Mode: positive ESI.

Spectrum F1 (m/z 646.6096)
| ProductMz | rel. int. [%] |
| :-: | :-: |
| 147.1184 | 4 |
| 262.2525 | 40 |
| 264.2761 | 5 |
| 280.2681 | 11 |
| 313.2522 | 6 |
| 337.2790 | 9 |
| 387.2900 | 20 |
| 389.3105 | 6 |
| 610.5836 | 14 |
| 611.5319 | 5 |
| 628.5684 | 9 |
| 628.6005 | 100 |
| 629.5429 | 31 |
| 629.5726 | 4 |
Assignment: Ion C42H80NO3+, likely [M+H]+ of C42H79NO3; structure open. This scan alone may not settle the call. Eluted at 8.1 min.
Peak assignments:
  m/z 262.2525 C18H32N+
  m/z 313.2522 C22H33O+
  m/z 628.6005 C42H78NO2+ (H2O lost)

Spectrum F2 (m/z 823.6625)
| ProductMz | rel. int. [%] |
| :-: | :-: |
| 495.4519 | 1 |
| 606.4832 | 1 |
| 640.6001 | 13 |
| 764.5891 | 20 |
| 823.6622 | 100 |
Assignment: Ion C46H93N2NaO6P+, likely [M+Na]+ of C46H93N2O6P; structure open. Class: Sphingolipids. Eluted at 8.1 min.
Peak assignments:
  m/z 606.4832 C33H69NO6P+
  m/z 764.5891 C43H84NNaO6P+ (C3H9N lost)
  m/z 823.6622 C46H93N2NaO6P+ (precursor)

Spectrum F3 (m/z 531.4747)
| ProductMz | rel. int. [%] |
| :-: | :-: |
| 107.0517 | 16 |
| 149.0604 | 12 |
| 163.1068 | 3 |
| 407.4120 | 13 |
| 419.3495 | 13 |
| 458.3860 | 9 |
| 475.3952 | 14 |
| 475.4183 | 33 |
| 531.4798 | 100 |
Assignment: Tentative composition C35H63O3+. This scan alone may not settle the call. Eluted at 8.2 min.

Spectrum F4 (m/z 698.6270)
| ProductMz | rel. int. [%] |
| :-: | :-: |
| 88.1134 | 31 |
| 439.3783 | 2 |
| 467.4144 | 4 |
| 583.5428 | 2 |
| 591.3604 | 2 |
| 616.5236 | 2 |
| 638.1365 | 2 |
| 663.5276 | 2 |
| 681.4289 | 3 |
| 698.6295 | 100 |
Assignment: The ion is C42H84NO6+. Eluted at 8.3 min.

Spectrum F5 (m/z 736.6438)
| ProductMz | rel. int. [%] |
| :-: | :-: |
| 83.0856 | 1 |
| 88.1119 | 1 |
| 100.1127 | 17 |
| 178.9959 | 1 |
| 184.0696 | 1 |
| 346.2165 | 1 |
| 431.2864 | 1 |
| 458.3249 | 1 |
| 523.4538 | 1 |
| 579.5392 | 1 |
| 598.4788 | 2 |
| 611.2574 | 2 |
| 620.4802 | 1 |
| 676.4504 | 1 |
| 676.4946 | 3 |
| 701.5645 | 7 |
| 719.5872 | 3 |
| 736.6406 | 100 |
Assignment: Tentative composition C45H86NO6+. This scan alone may not settle the call. Eluted at 8.3 min.
Peak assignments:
  m/z 83.0856 C6H11+
  m/z 736.6406 C45H86NO6+ (precursor)

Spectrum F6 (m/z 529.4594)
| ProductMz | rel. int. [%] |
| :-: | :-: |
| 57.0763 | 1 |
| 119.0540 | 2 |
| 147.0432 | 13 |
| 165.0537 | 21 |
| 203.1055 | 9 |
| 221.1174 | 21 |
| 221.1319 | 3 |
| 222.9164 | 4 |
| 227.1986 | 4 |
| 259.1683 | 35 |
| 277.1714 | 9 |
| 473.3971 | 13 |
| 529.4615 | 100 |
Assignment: [M+H]+ of C35H60O3; a weak lead is CCCCCCCCCCCCCCCCCCOC(=O)C=Cc1cc(C(C)(C)C)c(O)c(C(C)(C)C)c1 or something close to it. Eluted at 8.4 min.
Ranked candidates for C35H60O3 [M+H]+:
  0.65 CCCCCCCCCCCCCCCCCCOC(=O)C=Cc1cc(C(C)(C)C)c(O)c(C(C)(C)C)c1
  0.35 other
Peak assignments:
  m/z 147.0432 C9H7O2+
  m/z 165.0537 C9H9O3+
  m/z 203.1055 C13H15O2+
  m/z 221.1174 C13H17O3+
  m/z 221.1319 C17H17+
  m/z 259.1683 C17H23O2+
  m/z 473.3971 C31H53O3+ (C4H8 lost)
  m/z 529.4615 C35H61O3+ (precursor)

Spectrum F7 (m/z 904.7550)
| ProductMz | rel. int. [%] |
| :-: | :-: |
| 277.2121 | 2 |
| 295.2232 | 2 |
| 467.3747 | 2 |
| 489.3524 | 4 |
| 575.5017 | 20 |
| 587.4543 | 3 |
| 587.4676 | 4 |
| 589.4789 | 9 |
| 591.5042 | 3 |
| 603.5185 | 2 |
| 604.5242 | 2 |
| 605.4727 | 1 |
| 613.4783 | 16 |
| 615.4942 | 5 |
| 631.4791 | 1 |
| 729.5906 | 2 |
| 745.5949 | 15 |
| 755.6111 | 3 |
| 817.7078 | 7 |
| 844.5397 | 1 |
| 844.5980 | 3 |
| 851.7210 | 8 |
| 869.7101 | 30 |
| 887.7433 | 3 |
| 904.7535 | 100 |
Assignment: The ion is C55H102NO8+. Class: Glycerolipids. Eluted at 8.4 min.
Peak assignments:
  m/z 467.3747 C28H51O5+
  m/z 489.3524 C37H45+
  m/z 575.5017 C37H67O4+
  m/z 587.4676 C37H63O5+
  m/z 589.4789 C37H65O5+
  m/z 603.5185 C35H71O7+
  m/z 615.4942 C39H67O5+
  m/z 745.5949 C46H81O7+ (C9H21NO lost)
  m/z 851.7210 C51H97NO8+•
  m/z 904.7535 C55H102NO8+ (precursor)

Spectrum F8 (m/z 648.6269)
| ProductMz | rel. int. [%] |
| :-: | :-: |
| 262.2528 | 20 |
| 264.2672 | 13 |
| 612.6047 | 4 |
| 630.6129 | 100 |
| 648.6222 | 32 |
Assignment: Tentative composition C42H82NO3+. This scan alone may not settle the call. Eluted at 8.5 min.

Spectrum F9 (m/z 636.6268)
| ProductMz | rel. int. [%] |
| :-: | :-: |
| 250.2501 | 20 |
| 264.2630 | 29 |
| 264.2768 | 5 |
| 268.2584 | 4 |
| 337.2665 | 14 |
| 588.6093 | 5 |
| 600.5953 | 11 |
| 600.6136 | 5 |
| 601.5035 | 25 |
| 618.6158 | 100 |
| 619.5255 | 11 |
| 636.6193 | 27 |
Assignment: Tentative composition C41H82NO3+. This scan alone may not settle the call. Eluted at 8.7 min.

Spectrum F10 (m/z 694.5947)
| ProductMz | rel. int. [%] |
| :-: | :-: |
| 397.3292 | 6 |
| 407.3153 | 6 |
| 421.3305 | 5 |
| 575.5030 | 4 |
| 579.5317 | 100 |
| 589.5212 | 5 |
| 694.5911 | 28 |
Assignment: Formula candidates: C42H80NO6+ 0.62. If C42H80NO6+: assigned ions: 579.5317 C37H71O4+, 575.5030 C37H67O4+, 421.3305 C26H45O4+, 407.3153 C25H43O4+, 397.3292 C24H45O4+. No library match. Eluted at 8.7 min.

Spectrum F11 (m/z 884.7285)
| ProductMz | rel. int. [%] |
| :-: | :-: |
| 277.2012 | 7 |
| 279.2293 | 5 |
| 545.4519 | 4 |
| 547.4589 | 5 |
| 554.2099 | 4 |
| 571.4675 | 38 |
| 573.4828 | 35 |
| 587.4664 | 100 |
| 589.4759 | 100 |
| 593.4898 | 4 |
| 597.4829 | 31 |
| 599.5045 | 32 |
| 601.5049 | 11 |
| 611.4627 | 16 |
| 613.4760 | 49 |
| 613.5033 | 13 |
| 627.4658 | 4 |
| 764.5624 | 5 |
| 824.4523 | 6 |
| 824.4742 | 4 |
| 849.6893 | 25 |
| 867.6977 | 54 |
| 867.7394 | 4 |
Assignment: Tentative composition C55H98NO7+. This scan alone may not settle the call. Eluted at 8.8 min.

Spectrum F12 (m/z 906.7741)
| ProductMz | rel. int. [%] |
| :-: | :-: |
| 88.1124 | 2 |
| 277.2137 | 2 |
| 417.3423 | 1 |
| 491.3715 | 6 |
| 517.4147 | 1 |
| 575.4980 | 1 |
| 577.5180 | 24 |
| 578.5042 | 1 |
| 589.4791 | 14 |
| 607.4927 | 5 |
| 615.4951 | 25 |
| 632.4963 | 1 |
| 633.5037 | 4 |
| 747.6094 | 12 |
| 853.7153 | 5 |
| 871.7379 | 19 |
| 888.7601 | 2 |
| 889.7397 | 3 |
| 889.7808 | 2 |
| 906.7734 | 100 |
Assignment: The ion is C55H104NO8+. Class: Glycerolipids. Eluted at 8.8 min.
Peak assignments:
  m/z 491.3715 C30H51O5+
  m/z 577.5180 C37H69O4+
  m/z 589.4791 C37H65O5+
  m/z 607.4927 C37H67O6+
  m/z 747.6094 C46H83O7+ (C9H21NO lost)
  m/z 871.7379 C55H99O7+ (H2O + NH3 lost)
  m/z 888.7601 C55H102NO7+ (H2O lost)
  m/z 906.7734 C55H104NO8+ (precursor)

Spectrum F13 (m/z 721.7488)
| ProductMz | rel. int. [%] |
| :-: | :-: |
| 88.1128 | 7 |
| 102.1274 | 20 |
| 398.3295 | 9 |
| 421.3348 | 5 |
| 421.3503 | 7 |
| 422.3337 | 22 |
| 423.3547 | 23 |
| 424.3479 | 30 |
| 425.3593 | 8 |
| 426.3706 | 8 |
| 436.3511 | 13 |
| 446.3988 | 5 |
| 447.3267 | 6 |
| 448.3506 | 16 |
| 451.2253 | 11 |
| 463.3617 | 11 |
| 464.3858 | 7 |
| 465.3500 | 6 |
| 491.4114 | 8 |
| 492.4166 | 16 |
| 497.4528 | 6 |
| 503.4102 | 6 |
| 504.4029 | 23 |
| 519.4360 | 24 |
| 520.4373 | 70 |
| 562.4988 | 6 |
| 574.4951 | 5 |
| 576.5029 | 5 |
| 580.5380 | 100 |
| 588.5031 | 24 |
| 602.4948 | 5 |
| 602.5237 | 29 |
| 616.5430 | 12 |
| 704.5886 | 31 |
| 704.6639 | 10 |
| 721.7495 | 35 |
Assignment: Small ions: 102.1274 C6H16N+, 88.1128 C5H14N+. Formula: undetermined. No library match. Eluted at 8.8 min.

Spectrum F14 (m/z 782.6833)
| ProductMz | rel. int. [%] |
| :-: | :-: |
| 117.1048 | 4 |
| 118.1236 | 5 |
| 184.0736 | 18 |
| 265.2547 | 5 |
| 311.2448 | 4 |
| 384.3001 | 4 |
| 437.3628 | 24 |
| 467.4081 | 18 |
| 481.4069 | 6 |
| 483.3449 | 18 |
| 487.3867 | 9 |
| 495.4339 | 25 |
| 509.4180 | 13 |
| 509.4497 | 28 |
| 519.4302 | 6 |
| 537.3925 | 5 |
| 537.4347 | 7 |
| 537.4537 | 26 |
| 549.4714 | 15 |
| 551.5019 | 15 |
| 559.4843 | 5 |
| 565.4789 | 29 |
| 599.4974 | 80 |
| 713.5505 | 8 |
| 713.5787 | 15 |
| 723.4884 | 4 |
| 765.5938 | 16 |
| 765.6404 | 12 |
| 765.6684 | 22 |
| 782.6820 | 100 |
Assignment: Tentative composition C47H92NO7+. This scan alone may not settle the call. Eluted at 8.8 min.

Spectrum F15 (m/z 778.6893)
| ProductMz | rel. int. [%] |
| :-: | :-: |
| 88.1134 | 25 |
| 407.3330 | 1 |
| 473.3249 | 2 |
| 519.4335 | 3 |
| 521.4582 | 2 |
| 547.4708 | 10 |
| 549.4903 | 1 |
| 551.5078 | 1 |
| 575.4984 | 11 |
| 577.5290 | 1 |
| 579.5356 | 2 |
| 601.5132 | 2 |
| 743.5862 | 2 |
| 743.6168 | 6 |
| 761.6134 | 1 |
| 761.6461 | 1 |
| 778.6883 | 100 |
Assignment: The ion is C48H92NO6+. This scan alone may not settle the call. Eluted at 8.9 min.

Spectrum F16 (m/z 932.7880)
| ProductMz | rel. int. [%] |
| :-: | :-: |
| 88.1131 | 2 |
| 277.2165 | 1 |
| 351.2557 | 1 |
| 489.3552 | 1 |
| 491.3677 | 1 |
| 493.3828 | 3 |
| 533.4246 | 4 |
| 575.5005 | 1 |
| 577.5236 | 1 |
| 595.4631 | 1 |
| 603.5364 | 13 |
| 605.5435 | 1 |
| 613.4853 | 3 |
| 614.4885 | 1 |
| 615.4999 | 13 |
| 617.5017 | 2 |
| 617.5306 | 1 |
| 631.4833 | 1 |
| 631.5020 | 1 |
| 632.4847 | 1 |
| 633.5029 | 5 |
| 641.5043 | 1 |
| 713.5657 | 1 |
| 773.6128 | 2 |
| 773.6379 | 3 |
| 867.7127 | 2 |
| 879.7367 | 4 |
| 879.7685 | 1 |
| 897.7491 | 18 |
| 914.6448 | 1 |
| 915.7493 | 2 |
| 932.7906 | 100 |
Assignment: Tentative composition C57H106NO8+. Eluted at 8.9 min.
Peak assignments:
  m/z 277.2165 C18H29O2+
  m/z 489.3552 C30H49O5+
  m/z 491.3677 C37H47+
  m/z 493.3828 C37H49+
  m/z 575.5005 C37H67O4+
  m/z 603.5364 C39H71O4+
  m/z 615.4999 C39H67O5+
  m/z 632.4847 C38H66NO6+
  m/z 879.7685 C54H103O8+ (C3H3N lost)
  m/z 897.7491 C57H101O7+ (H2O + NH3 lost)
  m/z 932.7906 C57H106NO8+ (precursor)

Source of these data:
Sample metadata: method: QTOF positive mode; run type: pooled QC
Title: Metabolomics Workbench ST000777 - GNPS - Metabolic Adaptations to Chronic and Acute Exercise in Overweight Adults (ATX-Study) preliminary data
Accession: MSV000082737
